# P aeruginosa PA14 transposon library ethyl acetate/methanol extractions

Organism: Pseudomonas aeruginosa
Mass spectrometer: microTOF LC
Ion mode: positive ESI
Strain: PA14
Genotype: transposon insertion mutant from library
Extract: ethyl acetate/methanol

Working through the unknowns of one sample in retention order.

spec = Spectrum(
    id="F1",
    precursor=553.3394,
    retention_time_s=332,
    ions=[(139.0330, 12), (169.0436, 11), (187.0610, 16, "C8H11O5+"), (211.1313, 63), (212.1344, 10), (237.1396, 7), (269.1825, 6), (286.1920, 8), (297.2470, 9), (301.2054, 6), (302.1686, 9), (314.0956, 7), (331.1535, 7), (339.1704, 8), (357.1905, 64), (358.1843, 6), (366.2685, 6), (383.2018, 14), (385.2296, 9), (389.2474, 8), (407.2774, 69, "C22H40NaO5+"), (408.2650, 14), (409.2914, 46), (410.3007, 6), (411.1915, 9), (412.2003, 7), (425.2580, 7, "C23H37O7+"), (438.2091, 6), (449.2866, 8), (451.2885, 7, "C22H43O9+"), (493.1091, 6), (495.0502, 7), (534.8348, 6), (536.3247, 15), (537.3290, 8), (553.3324, 100, "precursor")]
)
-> Ion C28H50NaO9+, likely [M+Na]+ of C28H50O9; structure open. A better scan would help confirm this.
Possible structures for C28H50O9 [M+Na]+ (probability): CCCCCCC=CCC(CC(=O)OC(CCCCCCC)CC(=O)O)OC1OC(C)C(O)C(O)C1O: 16%; CCCCCCCC=CC(CC(=O)O)OC(=O)CC(CCCCCCC)OC1OC(C)C(O)C(O)C1O (in silico): 5%; other: 79%

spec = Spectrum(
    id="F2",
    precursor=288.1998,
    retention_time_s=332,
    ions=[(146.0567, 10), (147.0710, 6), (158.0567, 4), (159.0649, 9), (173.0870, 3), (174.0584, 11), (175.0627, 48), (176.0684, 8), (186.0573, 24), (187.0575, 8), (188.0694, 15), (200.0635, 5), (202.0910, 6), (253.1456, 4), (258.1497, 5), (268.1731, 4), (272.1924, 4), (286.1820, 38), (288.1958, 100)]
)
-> Reads as calcium adduct ion (CaC17H30N+).

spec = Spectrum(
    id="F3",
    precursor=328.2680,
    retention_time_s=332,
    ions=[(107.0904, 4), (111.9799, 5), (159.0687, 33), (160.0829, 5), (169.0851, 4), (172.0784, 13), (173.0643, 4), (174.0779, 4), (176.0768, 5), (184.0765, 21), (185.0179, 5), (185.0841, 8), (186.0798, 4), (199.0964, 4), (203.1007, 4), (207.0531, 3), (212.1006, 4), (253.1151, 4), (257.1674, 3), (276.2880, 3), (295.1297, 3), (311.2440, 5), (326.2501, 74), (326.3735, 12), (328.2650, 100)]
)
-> Ion formula probably C22H34NO+. A better scan would help confirm this.

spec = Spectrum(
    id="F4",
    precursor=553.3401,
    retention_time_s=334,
    ions=[(169.0475, 26, "C6H10NaO4+"), (175.0552, 5), (185.0789, 9), (187.0687, 7), (193.0328, 5), (211.1313, 54), (212.1343, 18), (227.0894, 8), (229.1303, 6), (230.1542, 6), (235.1027, 6), (239.1668, 19, "C14H23O3+"), (244.1605, 6), (244.9580, 6), (245.1076, 6), (248.1608, 6), (270.1786, 7), (286.6830, 10), (355.1680, 5), (357.1866, 100), (358.1930, 14), (359.2158, 6, "C20H32NaO4+"), (362.6793, 9), (371.2020, 6), (383.1852, 8), (385.2198, 6), (387.1633, 7), (407.2748, 53, "C22H40NaO5+"), (408.2787, 16), (409.2891, 38, "C22H42NaO5+"), (410.2976, 15), (439.2647, 11), (508.3143, 11), (550.6057, 7), (551.3688, 6), (553.3337, 70, "precursor")]
)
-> Ion C28H50NaO9+, likely [M+Na]+ of C28H50O9; structure open. A better scan would help confirm this.
Possible structures for C28H50O9 [M+Na]+ (probability): CCCCCCC=CCC(CC(=O)OC(CCCCCCC)CC(=O)O)OC1OC(C)C(O)C(O)C1O: 15%; CCCCCCCC=CC(CC(=O)O)OC(=O)CC(CCCCCCC)OC1OC(C)C(O)C(O)C1O (in silico): 5%; other: 80%

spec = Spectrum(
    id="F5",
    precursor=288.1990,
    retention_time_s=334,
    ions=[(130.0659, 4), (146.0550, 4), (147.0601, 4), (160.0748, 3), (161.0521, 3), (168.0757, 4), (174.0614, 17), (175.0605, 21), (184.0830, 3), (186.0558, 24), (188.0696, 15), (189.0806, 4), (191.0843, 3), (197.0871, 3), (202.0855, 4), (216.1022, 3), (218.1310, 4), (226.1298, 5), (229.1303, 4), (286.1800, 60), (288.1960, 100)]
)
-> Reads as calcium adduct ion (CaC17H30N+).

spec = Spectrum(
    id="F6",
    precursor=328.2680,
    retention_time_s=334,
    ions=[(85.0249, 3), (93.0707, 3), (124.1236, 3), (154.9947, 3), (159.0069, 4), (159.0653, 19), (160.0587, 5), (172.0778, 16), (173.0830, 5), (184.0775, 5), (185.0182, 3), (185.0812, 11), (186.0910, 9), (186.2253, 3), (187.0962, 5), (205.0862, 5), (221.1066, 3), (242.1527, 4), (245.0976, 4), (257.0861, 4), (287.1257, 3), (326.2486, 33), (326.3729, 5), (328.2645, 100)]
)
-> Ion formula probably C22H34NO+. A better scan would help confirm this.

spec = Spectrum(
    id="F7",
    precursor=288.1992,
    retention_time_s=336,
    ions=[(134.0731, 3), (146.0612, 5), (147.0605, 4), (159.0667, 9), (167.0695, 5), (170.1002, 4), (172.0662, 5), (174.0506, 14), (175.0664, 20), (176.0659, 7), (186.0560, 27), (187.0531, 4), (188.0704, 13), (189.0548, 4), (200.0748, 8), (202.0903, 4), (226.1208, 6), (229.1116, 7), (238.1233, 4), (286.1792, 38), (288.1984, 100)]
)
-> Reads as calcium adduct ion (CaC17H30N+).

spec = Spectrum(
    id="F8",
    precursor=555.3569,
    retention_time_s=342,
    ions=[(139.1160, 3), (159.0687, 3), (169.0483, 6), (187.0596, 6), (200.9087, 3), (211.1324, 30), (212.1373, 5), (239.1635, 11), (240.1693, 5), (253.1402, 2, "C12H22NaO4+"), (258.1502, 3), (260.1512, 2), (288.1961, 2), (296.1606, 3), (313.0986, 8), (313.2271, 3), (357.1872, 48), (358.1974, 7), (374.3033, 3), (385.2205, 25), (386.2290, 4), (399.1193, 2), (405.4349, 2), (407.2852, 3), (408.1572, 2), (409.2924, 49, "C22H42NaO5+"), (409.7990, 2), (410.2927, 13), (411.2995, 3), (413.2242, 3), (451.2485, 3), (452.2313, 3), (535.3373, 2), (552.3422, 2), (553.3228, 4), (555.3505, 100, "precursor")]
)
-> Tentatively CCCCCCCCCC(CC(=O)O)OC(=O)CC(CCCCCCC)OC1OC(C)C(O)C(O)C1O or a related isomer (C28H52O9, [M+Na]+). Likely class: Fatty Acyls.
Possible structures for C28H52O9 [M+Na]+ (probability): CCCCCCCCCC(CC(=O)O)OC(=O)CC(CCCCCCC)OC1OC(C)C(O)C(O)C1O: 40%; CCCCCCCCCC(CC(=O)OC(CCCCCCC)CC(=O)O)OC1OC(C)C(O)C(O)C1O: 15%; other: 45%
